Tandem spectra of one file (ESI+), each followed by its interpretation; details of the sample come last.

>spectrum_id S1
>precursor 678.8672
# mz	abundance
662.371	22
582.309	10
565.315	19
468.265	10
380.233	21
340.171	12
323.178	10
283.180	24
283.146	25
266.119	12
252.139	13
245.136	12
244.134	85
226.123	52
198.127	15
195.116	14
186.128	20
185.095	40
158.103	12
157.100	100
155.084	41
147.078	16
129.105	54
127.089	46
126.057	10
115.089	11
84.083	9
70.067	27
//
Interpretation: Small ions: 127.089 C6H11N2O+, 126.057 C6H8NO2+, 115.089 C5H11N2O+, 70.067 C4H8N+. Retention time: 2.7 min.

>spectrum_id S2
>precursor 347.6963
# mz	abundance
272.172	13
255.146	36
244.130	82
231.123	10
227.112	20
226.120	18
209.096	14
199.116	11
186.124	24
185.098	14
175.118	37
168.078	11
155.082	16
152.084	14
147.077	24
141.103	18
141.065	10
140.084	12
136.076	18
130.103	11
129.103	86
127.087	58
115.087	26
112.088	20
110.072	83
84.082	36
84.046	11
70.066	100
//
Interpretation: Small ions: 115.087 C5H11N2O+, 84.082 C5H10N+, 84.046 C4H6NO+, 70.066 C4H8N+. Retention time: 0.8 min.

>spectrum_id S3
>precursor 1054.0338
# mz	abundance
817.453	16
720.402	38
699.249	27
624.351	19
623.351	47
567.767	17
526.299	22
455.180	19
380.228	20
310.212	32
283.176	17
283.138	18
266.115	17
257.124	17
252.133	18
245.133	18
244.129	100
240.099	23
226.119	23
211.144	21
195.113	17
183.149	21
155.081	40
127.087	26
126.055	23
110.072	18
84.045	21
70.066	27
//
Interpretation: Small ions: 70.066 C4H8N+. Retention time: 3.6 min.

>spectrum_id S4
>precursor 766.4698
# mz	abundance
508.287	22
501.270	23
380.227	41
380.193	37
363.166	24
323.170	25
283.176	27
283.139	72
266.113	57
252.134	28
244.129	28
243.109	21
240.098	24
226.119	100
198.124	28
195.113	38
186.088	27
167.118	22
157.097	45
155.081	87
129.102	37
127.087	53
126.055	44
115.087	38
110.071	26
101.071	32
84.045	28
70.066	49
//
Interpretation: Small ions: 115.087 C5H11N2O+, 101.071 C4H9N2O+, 70.066 C4H8N+. Retention time: 2.9 min.

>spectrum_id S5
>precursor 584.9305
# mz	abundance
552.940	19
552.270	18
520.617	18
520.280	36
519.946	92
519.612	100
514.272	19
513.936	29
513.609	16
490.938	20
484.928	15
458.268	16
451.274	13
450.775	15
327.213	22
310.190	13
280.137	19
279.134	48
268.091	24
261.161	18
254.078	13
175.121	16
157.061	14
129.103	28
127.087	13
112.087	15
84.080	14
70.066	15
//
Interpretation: Small ions: 84.080 C5H10N+, 70.066 C4H8N+. Retention time: 3.4 min.

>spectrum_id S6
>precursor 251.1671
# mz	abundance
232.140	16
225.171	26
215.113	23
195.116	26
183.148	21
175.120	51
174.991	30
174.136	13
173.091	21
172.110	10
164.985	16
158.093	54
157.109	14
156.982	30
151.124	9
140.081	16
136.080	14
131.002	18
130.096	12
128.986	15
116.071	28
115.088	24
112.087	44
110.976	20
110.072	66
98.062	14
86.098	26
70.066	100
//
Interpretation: Small ions: 115.088 C5H11N2O+, 86.098 C5H12N+, 70.066 C4H8N+. Retention time: 0.4 min.

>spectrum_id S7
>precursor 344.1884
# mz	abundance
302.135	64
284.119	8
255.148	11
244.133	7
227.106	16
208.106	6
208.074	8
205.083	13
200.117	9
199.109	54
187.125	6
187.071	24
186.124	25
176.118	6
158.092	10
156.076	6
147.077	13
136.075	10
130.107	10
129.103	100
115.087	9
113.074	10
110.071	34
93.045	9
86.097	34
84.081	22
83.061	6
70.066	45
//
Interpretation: Small ions: 115.087 C5H11N2O+, 86.097 C5H12N+, 84.081 C5H10N+, 83.061 C4H7N2+, 70.066 C4H8N+. Retention time: 0.9 min.

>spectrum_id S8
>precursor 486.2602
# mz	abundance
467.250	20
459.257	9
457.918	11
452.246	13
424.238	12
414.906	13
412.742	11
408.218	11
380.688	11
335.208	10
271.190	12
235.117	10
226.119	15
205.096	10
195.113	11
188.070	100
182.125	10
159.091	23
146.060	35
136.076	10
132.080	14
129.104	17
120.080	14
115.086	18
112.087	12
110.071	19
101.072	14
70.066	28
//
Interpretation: Precursor loses C6H6 to 408.218. Small ions: 115.086 C5H11N2O+, 101.072 C4H9N2O+, 70.066 C4H8N+. Retention time: 3.4 min.

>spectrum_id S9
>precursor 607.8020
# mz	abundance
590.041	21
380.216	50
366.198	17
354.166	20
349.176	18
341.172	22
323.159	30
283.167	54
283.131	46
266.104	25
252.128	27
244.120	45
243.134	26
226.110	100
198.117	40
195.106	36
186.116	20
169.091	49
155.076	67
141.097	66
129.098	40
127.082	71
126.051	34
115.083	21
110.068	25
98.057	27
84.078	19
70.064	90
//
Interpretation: Small ions: 70.064 C4H8N+. Retention time: 2.8 min.

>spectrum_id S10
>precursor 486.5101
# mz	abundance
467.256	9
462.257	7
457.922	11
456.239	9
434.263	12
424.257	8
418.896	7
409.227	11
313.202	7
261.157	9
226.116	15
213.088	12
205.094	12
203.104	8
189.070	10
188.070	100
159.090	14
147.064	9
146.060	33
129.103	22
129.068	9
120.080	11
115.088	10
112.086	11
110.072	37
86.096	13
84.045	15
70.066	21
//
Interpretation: Small ions: 115.088 C5H11N2O+, 86.096 C5H12N+, 84.045 C4H6NO+, 70.066 C4H8N+. Retention time: 3.4 min.

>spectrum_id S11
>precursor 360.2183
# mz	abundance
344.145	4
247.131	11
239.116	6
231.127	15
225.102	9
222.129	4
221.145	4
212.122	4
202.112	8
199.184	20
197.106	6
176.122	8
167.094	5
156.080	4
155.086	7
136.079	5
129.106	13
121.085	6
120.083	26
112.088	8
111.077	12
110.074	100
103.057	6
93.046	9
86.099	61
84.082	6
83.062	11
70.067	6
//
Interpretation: Small ions: 86.099 C5H12N+, 84.082 C5H10N+, 83.062 C4H7N2+, 70.067 C4H8N+. Retention time: 2.7 min.

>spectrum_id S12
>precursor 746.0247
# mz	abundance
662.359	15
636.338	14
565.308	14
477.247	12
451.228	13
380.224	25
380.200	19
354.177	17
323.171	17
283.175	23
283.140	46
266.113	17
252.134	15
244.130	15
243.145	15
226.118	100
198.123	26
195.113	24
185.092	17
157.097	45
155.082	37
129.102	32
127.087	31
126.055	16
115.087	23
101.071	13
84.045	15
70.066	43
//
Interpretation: Small ions: 115.087 C5H11N2O+, 101.071 C4H9N2O+, 70.066 C4H8N+. Retention time: 2.9 min.

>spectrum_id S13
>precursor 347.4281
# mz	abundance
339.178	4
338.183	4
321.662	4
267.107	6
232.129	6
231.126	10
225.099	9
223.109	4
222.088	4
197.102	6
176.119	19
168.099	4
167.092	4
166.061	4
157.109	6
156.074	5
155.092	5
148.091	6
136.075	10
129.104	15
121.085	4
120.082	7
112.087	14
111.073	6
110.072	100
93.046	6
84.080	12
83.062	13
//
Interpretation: Small ions: 84.080 C5H10N+, 83.062 C4H7N2+. Retention time: 3.1 min.

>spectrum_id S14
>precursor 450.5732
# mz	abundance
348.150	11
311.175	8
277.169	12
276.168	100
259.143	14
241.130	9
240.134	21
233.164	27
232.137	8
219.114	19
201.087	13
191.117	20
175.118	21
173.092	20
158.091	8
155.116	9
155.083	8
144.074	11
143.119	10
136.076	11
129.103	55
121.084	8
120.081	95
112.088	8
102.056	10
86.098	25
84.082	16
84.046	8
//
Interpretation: Small ions: 102.056 C4H8NO2+, 86.098 C5H12N+, 84.082 C5H10N+, 84.046 C4H6NO+. Retention time: 3.1 min.

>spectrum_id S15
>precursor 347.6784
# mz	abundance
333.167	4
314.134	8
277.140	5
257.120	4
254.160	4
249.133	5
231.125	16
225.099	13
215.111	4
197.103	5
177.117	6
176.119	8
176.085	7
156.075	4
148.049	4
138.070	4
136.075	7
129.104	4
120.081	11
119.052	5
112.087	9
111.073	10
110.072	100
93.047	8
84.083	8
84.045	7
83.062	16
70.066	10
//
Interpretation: Small ions: 84.083 C5H10N+, 84.045 C4H6NO+, 83.062 C4H7N2+, 70.066 C4H8N+. Retention time: 3.1 min.

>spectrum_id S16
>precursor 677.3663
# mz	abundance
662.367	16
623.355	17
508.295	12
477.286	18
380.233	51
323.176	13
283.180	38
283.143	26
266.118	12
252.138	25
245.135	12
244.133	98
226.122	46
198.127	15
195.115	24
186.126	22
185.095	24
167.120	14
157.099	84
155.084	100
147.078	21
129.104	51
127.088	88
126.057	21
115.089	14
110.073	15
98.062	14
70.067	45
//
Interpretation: Small ions: 167.120 C9H15N2O+, 129.104 C6H13N2O+, 115.089 C5H11N2O+, 70.067 C4H8N+. Retention time: 2.7 min.

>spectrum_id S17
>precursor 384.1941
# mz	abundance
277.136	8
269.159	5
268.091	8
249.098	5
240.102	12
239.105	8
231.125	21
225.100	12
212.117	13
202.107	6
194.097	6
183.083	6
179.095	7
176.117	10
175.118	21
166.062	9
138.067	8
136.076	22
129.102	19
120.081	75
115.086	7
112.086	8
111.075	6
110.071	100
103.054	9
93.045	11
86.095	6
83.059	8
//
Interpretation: Candidate ion formulas, none certain: C18H30N3O4S+ (94% of fragment height); C21H26N3O4+ (94% of fragment height). Small ions: 115.086 C5H11N2O+, 86.095 C5H12N+. Retention time: 3.1 min.

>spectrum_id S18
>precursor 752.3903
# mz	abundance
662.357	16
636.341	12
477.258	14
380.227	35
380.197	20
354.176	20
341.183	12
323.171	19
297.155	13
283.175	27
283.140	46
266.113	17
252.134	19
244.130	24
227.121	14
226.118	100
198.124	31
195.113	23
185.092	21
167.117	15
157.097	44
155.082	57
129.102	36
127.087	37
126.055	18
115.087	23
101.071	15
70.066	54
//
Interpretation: Small ions: 115.087 C5H11N2O+, 101.071 C4H9N2O+, 70.066 C4H8N+. Retention time: 2.9 min.

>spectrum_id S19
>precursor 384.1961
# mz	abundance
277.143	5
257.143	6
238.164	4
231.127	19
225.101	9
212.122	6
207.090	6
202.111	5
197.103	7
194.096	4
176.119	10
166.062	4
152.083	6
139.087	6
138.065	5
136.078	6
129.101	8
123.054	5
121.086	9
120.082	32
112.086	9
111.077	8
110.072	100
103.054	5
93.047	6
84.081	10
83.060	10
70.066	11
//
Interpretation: Candidate ion formulas, none certain: C18H30N3O4S+ (96% of fragment height). Small ions: 84.081 C5H10N+, 70.066 C4H8N+. Retention time: 2.5 min.

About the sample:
Sample origin: Homo sapiens
Mass spectrometer: maXis
Sample: time: time point 6; extract: methanol; material: saliva
Title: SEED - Saliva Metabolomics
Repository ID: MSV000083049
